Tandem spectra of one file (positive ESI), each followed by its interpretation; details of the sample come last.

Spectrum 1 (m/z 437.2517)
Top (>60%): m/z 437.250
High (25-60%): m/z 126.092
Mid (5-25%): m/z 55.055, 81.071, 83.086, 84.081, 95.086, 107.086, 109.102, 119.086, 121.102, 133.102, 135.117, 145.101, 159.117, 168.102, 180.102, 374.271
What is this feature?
Small ions: 159.117 C12H15+, 145.101 C11H13+, 135.117 C10H15+, 133.102 C10H13+, 126.092 C7H12NO+, 121.102 C9H13+, 119.086 C9H11+, 109.102 C8H13+, 107.086 C8H11+, 95.086 C7H11+, 84.081 C5H10N+, 83.086 C6H11+, 81.071 C6H9+, 55.055 C4H7+. Commonly read as 84.081 (lysine or pipecolate immonium), though other structures fit. No confident formula. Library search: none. Observed at 236 s.

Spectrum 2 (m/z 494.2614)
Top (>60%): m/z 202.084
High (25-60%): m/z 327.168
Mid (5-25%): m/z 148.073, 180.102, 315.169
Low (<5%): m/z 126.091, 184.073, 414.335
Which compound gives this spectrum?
Candidate ion formulas, none certain: C22H40NO11+ (82% of fragment height). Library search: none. Observed at 237 s.

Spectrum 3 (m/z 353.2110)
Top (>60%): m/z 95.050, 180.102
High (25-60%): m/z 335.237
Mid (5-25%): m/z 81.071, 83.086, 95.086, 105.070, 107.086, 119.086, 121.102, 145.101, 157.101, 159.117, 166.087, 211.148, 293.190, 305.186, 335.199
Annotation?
Tentative composition C23H29O3+. (p = 0.84). Observed at 233 s.
Fragment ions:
81.071 C6H9+
83.086 C6H11+
95.050 C6H7O+
95.086 C7H11+
105.070 C8H9+
107.086 C8H11+
119.086 C9H11+
121.102 C9H13+
145.101 C11H13+
157.101 C12H13+ (loss of C11H16O3)
159.117 C12H15+ (loss of C11H14O3)
211.148 C16H19+ (loss of C7H10O3)
293.190 C21H25O+ (loss of C2H4O2)

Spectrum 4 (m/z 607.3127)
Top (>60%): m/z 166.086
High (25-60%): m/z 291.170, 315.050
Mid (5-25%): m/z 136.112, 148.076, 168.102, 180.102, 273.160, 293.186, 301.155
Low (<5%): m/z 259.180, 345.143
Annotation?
Tentative composition C33H43N4O7+. (p = 0.83). Observed at 231 s.
Fragment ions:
136.112 C9H14N+
148.076 C9H10NO+
166.086 C9H12NO2+
168.102 C9H14NO2+
180.102 C10H14NO2+
291.170 C16H23N2O3+
301.155 C17H21N2O3+
315.050 C16H11O7+

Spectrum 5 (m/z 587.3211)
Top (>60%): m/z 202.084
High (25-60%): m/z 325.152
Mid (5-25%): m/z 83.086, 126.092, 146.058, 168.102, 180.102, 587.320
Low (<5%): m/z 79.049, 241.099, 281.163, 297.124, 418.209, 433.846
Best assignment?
Small ions: 126.092 C7H12NO+, 83.086 C6H11+. No confident formula. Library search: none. Observed at 242 s.

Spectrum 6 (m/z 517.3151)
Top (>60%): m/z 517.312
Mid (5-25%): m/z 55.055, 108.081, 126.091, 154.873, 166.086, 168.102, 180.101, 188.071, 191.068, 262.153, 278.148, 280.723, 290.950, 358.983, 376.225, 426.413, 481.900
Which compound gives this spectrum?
Tentative composition C28H46NaO7+. A better scan would help confirm this. Observed at 246 s.

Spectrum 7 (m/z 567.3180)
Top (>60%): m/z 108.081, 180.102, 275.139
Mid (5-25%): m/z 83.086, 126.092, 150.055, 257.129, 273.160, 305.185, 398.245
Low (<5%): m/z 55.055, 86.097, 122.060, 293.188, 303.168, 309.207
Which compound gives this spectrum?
Likely formula C31H42N4O6 ([M+H]+, ion C31H43N4O6+). Another ion of the same compound would help confirm this. (p = 0.72). Observed at 238 s.
Fragment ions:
83.086 C6H11+
108.081 C7H10N+
126.092 C7H12NO+
150.055 C8H8NO2+
180.102 C10H14NO2+
257.129 C15H17N2O2+
273.160 C16H21N2O2+
275.139 C15H19N2O3+
398.245 C23H32N3O3+ (loss of C8H11NO3)

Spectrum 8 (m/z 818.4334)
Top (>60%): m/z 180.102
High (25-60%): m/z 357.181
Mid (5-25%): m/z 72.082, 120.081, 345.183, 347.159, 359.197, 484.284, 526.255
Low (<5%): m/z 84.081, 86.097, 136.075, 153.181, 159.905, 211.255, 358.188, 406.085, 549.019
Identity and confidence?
Small ions: 120.081 C8H10N+, 72.082 C4H10N+. No confident formula. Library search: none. Observed at 237 s.

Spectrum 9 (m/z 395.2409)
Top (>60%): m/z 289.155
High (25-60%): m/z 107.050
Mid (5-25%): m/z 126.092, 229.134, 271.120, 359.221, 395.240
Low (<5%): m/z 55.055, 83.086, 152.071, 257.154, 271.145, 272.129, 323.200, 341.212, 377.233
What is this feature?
Small ions: 126.092 C7H12NO+, 107.050 C7H7O+. No confident formula. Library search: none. Observed at 243 s.

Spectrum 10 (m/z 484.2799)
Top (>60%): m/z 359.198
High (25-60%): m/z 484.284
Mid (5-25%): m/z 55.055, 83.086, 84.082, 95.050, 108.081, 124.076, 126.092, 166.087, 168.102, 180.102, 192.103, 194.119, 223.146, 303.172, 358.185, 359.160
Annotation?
Small ions: 126.092 C7H12NO+, 124.076 C7H10NO+, 108.081 C7H10N+, 83.086 C6H11+. No confident formula. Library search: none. Observed at 243 s.

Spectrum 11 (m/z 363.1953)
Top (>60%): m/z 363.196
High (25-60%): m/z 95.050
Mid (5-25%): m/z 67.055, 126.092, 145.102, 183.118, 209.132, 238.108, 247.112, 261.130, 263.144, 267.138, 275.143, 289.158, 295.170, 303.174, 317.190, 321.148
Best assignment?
Tentative composition C24H27O3+. (p = 0.73). Observed at 232 s.
Fragment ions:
67.055 C5H7+
95.050 C6H7O+
145.102 C11H13+
183.118 C14H15+ (loss of C10H12O3)
209.132 C16H17+ (loss of C8H10O3)
247.112 C18H15O+ (loss of C6H12O2)
263.144 C19H19O+ (loss of C5H8O2)
267.138 C18H19O2+ (loss of C6H8O)
295.170 C20H23O2+ (loss of C4H4O)
363.196 C24H27O3+ precursor

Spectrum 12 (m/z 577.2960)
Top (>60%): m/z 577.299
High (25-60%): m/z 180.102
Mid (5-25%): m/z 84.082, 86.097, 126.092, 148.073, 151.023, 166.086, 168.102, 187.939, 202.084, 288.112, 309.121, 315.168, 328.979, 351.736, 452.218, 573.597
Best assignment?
Small ions: 126.092 C7H12NO+, 84.082 C5H10N+. Commonly read as 84.082 (lysine or pipecolate immonium), though other structures fit. No confident formula. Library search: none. Observed at 235 s.

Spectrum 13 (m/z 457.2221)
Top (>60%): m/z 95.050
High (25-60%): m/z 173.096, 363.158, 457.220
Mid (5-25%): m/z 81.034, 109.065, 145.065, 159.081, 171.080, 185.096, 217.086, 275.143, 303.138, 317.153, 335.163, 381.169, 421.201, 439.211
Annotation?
Neutral losses: 2 H2O to 421.201. Small ions: 109.065 C7H9O+, 95.050 C6H7O+, 81.034 C5H5O+. No confident formula. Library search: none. Observed at 241 s.

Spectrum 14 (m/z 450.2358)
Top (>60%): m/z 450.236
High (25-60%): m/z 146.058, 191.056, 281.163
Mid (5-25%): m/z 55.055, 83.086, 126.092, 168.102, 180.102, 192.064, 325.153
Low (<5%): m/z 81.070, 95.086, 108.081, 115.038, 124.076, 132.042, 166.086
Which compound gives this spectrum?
Small ions: 126.092 C7H12NO+, 124.076 C7H10NO+, 95.086 C7H11+, 83.086 C6H11+, 81.070 C6H9+, 55.055 C4H7+. No confident formula. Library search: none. Observed at 238 s.

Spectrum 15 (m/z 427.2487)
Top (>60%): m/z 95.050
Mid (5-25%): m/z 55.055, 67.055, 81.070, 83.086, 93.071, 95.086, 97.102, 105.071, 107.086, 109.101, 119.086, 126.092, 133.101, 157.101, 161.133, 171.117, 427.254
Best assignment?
Tentative composition C26H35O5+. (p = 0.57). Observed at 250 s.
Fragment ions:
55.055 C4H7+
67.055 C5H7+
81.070 C6H9+
83.086 C6H11+
93.071 C7H9+
95.050 C6H7O+
95.086 C7H11+
97.102 C7H13+
105.071 C8H9+
107.086 C8H11+
109.101 C8H13+
119.086 C9H11+
133.101 C10H13+
157.101 C12H13+
161.133 C12H17+
171.117 C13H15+
427.254 C26H35O5+ precursor

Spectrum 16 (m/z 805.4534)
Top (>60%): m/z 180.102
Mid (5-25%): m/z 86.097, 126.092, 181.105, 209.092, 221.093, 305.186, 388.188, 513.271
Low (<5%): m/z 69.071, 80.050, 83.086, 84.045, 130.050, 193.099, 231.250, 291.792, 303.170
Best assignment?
Small ions: 126.092 C7H12NO+, 86.097 C5H12N+. No confident formula. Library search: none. Observed at 250 s.

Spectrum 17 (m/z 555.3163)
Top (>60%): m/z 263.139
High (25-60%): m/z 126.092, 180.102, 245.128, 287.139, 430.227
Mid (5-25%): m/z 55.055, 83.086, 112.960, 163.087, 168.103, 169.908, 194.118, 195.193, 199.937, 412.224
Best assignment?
Small ions: 168.103 C9H14NO2+, 126.092 C7H12NO+, 83.086 C6H11+. No confident formula. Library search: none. Observed at 235 s.

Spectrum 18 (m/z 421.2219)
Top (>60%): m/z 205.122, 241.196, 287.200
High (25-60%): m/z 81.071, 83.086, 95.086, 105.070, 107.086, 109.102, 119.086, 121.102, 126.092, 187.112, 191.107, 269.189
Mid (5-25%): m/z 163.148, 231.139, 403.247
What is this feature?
Small ions: 163.148 C12H19+, 126.092 C7H12NO+, 121.102 C9H13+, 119.086 C9H11+, 109.102 C8H13+, 107.086 C8H11+, 105.070 C8H9+, 95.086 C7H11+, 83.086 C6H11+, 81.071 C6H9+. No confident formula. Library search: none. Observed at 242 s.

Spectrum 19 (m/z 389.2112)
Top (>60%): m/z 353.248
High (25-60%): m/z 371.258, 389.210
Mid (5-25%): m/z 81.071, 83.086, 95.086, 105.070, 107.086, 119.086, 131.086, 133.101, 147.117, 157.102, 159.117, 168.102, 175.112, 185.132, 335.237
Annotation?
Small ions: 159.117 C12H15+, 157.102 C12H13+, 147.117 C11H15+, 133.101 C10H13+, 131.086 C10H11+, 119.086 C9H11+, 107.086 C8H11+, 105.070 C8H9+, 95.086 C7H11+, 83.086 C6H11+, 81.071 C6H9+. No confident formula. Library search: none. Observed at 234 s.

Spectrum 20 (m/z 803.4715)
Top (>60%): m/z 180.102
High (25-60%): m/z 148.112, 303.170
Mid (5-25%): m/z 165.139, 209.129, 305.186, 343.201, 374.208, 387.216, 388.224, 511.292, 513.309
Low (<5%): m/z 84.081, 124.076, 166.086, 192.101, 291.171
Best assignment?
Small ions: 165.139 C10H17N2+, 148.112 C10H14N+. No confident formula. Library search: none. Observed at 233 s.

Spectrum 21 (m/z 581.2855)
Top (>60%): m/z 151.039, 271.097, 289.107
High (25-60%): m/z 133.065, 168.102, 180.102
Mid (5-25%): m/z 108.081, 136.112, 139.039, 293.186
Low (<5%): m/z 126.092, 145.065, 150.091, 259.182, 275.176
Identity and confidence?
Small ions: 139.039 C7H7O3+, 136.112 C9H14N+, 108.081 C7H10N+. Candidate ion formulas, none certain: C32H41N2O8+ (93% of fragment height). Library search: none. Observed at 235 s.

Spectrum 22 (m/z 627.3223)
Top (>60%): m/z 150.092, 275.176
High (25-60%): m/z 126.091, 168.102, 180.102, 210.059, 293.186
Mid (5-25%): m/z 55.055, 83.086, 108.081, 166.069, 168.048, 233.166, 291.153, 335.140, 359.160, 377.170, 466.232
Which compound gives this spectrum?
Likely formula C33H46N4O6S ([M+H]+, ion C33H47N4O6S+). (p = 0.79). Observed at 239 s.
Fragment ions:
55.055 C4H7+
83.086 C6H11+
108.081 C7H10N+
126.091 C7H12NO+
150.092 C9H12NO+
166.069 C9H12NS+
168.048 C8H10NOS+
168.102 C9H14NO2+
180.102 C10H14NO2+
210.059 C10H12NO2S+
233.166 C14H21N2O+
275.176 C16H23N2O2+
291.153 C16H23N2OS+
359.160 C23H23N2S+
377.170 C23H25N2OS+
466.232 C30H32N3S+ (loss of C3H15NO6)

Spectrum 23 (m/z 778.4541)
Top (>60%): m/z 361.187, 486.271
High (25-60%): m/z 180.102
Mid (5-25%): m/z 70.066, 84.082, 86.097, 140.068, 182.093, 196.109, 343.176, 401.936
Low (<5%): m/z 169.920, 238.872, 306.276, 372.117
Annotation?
Small ions: 86.097 C5H12N+, 84.082 C5H10N+. No confident formula. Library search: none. Observed at 231 s.

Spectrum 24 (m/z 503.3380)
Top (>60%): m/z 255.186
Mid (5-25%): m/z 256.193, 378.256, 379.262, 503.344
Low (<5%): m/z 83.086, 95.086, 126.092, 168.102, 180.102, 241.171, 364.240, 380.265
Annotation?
Candidate ion formulas, none certain: C31H43N4O2+ (88% of fragment height). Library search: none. Observed at 249 s.

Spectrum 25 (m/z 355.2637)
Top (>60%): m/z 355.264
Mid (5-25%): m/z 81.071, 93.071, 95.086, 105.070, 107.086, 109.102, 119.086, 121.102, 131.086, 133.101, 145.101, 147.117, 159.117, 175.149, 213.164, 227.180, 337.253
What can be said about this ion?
Likely formula C24H38O4 ([M+H-2H2O]+, ion C24H35O2+). Likely class: Steroids and steroid derivatives. (p = 0.76). Observed at 244 s.
Fragment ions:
81.071 C6H9+
93.071 C7H9+
95.086 C7H11+
105.070 C8H9+
107.086 C8H11+
109.102 C8H13+
119.086 C9H11+
121.102 C9H13+
131.086 C10H11+
133.101 C10H13+
145.101 C11H13+
147.117 C11H15+
159.117 C12H15+ (loss of C12H20O2)
175.149 C13H19+ (loss of C11H16O2)
213.164 C16H21+ (loss of C8H14O2)
227.180 C17H23+ (loss of C7H12O2)
337.253 C24H33O+ (loss of H2O)
355.264 C24H35O2+ precursor

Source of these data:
Source: Homo sapiens
Acquired on: Q Exactive
Study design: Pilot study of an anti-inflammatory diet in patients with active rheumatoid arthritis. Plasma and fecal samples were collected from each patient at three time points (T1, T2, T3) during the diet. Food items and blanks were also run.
Time: visit T1
Method: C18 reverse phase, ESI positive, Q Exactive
Treatment: anti-inflammatory diet
Extract: methanol-water (1:1)
Clinical group: rheumatoid arthritis
Material: feces
Project: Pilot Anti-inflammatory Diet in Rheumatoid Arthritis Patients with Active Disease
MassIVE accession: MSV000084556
